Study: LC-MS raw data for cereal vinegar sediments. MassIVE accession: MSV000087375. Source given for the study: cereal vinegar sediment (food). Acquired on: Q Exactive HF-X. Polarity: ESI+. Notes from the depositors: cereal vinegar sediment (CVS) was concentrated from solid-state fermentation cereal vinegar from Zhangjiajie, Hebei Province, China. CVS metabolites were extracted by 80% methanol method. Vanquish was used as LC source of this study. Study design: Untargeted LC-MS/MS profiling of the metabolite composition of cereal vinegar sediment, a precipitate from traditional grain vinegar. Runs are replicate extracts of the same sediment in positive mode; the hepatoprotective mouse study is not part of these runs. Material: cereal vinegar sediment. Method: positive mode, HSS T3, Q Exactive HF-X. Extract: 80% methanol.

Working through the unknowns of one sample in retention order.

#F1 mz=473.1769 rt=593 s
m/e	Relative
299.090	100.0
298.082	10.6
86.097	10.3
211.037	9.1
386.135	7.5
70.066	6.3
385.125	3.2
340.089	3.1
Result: Fragments with one fitting formula: 86.097 C5H12N+, 70.066 C4H8N+.

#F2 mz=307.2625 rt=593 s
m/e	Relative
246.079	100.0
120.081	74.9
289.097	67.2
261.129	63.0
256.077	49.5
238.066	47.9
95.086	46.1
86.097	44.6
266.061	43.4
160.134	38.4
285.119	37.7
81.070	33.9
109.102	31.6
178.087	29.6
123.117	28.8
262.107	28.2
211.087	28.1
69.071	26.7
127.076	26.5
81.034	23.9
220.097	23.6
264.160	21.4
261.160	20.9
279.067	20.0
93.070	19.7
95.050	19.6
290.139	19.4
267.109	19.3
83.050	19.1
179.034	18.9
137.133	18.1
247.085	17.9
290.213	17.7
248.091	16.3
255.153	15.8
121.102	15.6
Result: Fragments with one fitting formula: 137.133 C10H17+, 127.076 C7H11O2+, 123.117 C9H15+, 121.102 C9H13+, 109.102 C8H13+, 95.086 C7H11+, 95.050 C6H7O+, 93.070 C7H9+, 86.097 C5H12N+, 83.050 C5H7O+, 81.070 C6H9+, 81.034 C5H5O+, 69.071 C5H9+. Often a marker: 86.097 (leucine or isoleucine immonium); isomers are possible.

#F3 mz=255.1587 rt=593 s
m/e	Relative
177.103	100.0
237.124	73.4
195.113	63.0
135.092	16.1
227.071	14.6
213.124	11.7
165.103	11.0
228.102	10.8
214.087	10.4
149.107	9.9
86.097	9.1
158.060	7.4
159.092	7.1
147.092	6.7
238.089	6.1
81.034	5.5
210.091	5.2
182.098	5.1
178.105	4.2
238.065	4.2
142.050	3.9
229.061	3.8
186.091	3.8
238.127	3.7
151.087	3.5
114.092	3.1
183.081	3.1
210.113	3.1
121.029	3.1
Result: Tentative composition C14H23O4+. The call may need more than this one scan. Some main peaks are unassigned, so the spectrum may be mixed.

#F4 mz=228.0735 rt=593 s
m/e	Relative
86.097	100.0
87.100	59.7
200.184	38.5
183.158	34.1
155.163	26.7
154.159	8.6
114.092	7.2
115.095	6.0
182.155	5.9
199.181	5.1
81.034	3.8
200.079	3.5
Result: Unassigned.

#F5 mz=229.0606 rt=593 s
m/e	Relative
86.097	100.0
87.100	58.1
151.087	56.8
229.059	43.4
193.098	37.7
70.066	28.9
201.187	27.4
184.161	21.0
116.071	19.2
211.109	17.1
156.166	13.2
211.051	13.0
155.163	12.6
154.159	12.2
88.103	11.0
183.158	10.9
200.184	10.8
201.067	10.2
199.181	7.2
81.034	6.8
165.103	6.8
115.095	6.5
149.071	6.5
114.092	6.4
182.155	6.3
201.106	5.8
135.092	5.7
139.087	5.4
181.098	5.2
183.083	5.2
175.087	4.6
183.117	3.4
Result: Composition C12H9N2O3+; not identified further. This scan alone may not settle the call. Some main peaks are unassigned, so the spectrum may be mixed.

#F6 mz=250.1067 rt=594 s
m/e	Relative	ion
250.108	100.0	C13H16NO4+ (precursor)
232.097	26.4	C13H14NO3+ (loss of H2O)
204.104	23.7	C12H14NO2+ (loss of CH2O2)
208.098	17.2	C11H14NO3+ (loss of C2H2O)
190.087	16.6	C11H12NO2+ (loss of C2H4O2)
168.029	16.0	C7H6NO4+ (loss of C6H10)
232.156	14.6
191.118	14.6
165.104	13.8
204.067	13.7	C11H10NO3+ (loss of C2H6O)
227.072	13.7
222.113	13.5	C12H16NO3+ (loss of CO)
165.055	12.9	C9H9O3+ (loss of C4H7NO)
121.065	9.4	C8H9O+ (loss of C5H7NO3)
191.072	9.2	C11H11O3+ (loss of C2H5NO)
81.034	8.3	C5H5O+ (loss of C8H11NO3)
233.128	7.6
233.046	7.5
232.061	7.1
86.097	6.9	C5H12N+ (loss of C8H4O4)
150.018	6.6
108.045	6.5	C6H6NO+ (loss of C7H10O3)
205.087	6.4	C12H13O3+ (loss of CH3NO)
176.107	6.0	C11H14NO+ (loss of C2H2O3)
175.076	5.7	C11H11O2+ (loss of C2H5NO2)
162.092	5.7	C10H12NO+ (loss of C3H4O3)
233.081	5.6	C13H13O4+ (loss of NH3)
182.082	5.4	C9H12NO3+ (loss of C4H4O)
69.071	5.4	C5H9+ (loss of C8H7NO4)
204.139	5.4
71.050	5.3	C4H7O+ (loss of C9H9NO3)
221.129	5.3
136.076	5.2	C8H10NO+ (loss of C5H6O3)
176.071	5.0	C10H10NO2+ (loss of C3H6O2)
124.040	4.9	C6H6NO2+ (loss of C7H10O2)
130.009	4.8
Result: Tentative composition C13H16NO4+. May be an in-source fragment. (p = 0.57)

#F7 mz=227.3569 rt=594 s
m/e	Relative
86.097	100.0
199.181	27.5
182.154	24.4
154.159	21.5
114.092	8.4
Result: No annotation.

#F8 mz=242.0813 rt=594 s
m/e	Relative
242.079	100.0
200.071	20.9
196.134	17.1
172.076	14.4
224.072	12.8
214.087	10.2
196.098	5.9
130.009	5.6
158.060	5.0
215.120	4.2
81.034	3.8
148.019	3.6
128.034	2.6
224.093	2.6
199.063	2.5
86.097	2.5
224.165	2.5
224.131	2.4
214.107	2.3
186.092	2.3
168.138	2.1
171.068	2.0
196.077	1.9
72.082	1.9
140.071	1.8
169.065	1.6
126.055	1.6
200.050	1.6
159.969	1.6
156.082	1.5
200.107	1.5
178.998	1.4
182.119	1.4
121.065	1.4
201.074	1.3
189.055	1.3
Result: Precursor loses H2O to 224.072, CO to 214.087, C2H2O to 200.071. Fragments with one fitting formula: 158.060 C10H8NO+, 156.082 C11H10N+, 121.065 C8H9O+, 86.097 C5H12N+, 81.034 C5H5O+, 72.082 C4H10N+.

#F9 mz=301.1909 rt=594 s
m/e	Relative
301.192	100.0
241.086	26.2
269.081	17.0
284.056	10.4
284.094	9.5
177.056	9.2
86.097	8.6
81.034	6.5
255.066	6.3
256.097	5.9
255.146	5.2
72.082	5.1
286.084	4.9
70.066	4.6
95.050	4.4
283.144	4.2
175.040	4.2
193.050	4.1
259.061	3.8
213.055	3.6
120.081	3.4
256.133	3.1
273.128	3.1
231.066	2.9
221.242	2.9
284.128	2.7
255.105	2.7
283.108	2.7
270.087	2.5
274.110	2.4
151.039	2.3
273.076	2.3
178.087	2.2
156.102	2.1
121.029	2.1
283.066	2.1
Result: Likely metal adduct ion. (p = 0.53)

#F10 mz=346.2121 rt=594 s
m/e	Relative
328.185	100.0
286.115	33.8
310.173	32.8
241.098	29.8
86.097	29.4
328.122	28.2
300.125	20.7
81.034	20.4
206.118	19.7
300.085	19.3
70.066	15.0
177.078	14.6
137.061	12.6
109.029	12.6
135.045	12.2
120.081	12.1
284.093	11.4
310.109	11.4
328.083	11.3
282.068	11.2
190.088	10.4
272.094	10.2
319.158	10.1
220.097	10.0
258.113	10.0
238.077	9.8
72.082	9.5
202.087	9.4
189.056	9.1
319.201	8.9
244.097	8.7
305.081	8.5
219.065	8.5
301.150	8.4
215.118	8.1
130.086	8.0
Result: Composition C19H28N3O3+; not identified further. This ion alone may not settle the call.

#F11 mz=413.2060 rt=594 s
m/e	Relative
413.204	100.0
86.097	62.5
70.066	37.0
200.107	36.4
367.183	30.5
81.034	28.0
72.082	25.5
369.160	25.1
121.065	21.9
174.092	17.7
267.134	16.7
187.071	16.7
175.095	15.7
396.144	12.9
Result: Fragments with one fitting formula: 121.065 C8H9O+, 86.097 C5H12N+, 81.034 C5H5O+, 72.082 C4H10N+, 70.066 C4H8N+. Often a marker: 86.097 (leucine or isoleucine immonium), 70.066 (proline immonium); isomers are possible.

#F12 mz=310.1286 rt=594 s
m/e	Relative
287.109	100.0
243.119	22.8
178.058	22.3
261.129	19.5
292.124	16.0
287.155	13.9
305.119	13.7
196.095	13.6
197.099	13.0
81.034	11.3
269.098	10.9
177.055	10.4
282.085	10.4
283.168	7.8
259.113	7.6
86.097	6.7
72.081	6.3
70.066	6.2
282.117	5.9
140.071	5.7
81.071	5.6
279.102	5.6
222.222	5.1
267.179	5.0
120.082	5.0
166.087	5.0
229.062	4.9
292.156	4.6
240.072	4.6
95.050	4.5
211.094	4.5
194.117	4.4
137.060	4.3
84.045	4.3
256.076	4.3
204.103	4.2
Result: Fragments with one fitting formula: 140.071 C7H10NO2+, 86.097 C5H12N+, 81.071 C6H9+, 81.034 C5H5O+, 72.081 C4H10N+, 70.066 C4H8N+.

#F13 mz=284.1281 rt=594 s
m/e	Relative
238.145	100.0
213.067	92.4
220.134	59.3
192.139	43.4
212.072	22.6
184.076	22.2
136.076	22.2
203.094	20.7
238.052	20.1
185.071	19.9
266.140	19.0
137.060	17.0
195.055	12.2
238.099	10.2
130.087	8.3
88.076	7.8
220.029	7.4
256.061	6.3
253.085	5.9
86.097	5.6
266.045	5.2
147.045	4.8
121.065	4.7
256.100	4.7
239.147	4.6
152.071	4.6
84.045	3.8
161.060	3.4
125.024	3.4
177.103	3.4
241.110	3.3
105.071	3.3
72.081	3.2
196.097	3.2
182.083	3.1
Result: Tentative composition C17H18NO3+.

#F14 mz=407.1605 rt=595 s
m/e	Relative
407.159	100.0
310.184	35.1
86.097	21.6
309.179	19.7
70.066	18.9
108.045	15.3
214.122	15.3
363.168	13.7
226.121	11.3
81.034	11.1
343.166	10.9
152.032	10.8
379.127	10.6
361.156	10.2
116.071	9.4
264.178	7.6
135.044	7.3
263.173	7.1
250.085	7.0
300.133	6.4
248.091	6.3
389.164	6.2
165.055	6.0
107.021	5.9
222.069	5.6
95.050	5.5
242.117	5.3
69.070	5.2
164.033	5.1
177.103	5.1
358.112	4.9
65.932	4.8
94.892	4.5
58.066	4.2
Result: Precursor loses CH2O2 to 361.156. Fragments with one fitting formula: 116.071 C5H10NO2+, 108.045 C6H6NO+, 95.050 C6H7O+, 86.097 C5H12N+, 81.034 C5H5O+, 70.066 C4H8N+, 69.070 C5H9+, 58.066 C3H8N+. Often a marker: 86.097 (leucine or isoleucine immonium), 70.066 (proline immonium); isomers are possible.

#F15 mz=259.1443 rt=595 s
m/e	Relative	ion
214.087	100.0	C13H12NO2+ (loss of C2H7N)
259.147	30.0	C15H19N2O2+ (precursor)
72.082	23.4	C4H10N+ (loss of C11H9NO2)
242.082	16.7
132.081	16.0	C9H10N+ (loss of C6H9NO2)
231.150	13.1	C14H19N2O+ (loss of CO)
196.077	11.3	C13H10NO+ (loss of C2H9NO)
160.076	10.7	C10H10NO+ (loss of C5H9NO)
241.050	10.7
200.072	7.7	C12H10NO2+ (loss of C3H9N)
172.076	7.0	C11H10NO+ (loss of C4H9NO)
186.130	5.9
86.097	5.6	C5H12N+ (loss of C10H7NO2)
186.092	4.9	C12H12NO+ (loss of C3H7NO)
175.076	4.9	C11H11O2+ (loss of C4H8N2)
217.087	3.9
84.081	3.4
81.034	3.0
Result: Tentative composition C15H19N2O2+. (p = 0.84)

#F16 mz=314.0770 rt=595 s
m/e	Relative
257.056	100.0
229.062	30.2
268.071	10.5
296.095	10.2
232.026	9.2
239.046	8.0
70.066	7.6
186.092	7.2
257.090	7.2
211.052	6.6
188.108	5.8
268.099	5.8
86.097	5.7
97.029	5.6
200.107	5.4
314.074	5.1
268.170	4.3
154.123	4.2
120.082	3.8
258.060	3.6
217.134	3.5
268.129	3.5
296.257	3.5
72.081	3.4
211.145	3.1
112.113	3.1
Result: Formula candidates: C15H12N3O5+ 0.91. If right, neutral C15H11N3O5, [M+H]+. Under C15H12N3O5+: assigned ions: 257.056 C13H9N2O4+, 239.046 C13H7N2O3+, 232.026 C11H6NO5+, 229.062 C12H9N2O3+, 211.052 C12H7N2O2+, 186.092 C12H12NO+, 97.029 C5H5O2+.
